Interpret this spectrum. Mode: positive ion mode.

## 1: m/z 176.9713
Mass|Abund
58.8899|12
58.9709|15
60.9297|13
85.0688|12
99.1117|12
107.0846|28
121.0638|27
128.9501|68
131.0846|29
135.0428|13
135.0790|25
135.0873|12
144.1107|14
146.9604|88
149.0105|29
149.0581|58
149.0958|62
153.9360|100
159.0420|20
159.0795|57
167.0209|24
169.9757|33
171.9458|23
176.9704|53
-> Likely metal adduct ion. This scan alone may not settle the call. Estimated probability 0.75. Retention time: 871 s.

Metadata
Source given for the study: environmental samples
Instrument: LTQ Orbitrap Elite
Study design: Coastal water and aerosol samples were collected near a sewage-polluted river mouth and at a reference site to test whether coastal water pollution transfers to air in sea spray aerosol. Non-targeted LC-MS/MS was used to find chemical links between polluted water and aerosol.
Material: sea spray aerosol on filter
Data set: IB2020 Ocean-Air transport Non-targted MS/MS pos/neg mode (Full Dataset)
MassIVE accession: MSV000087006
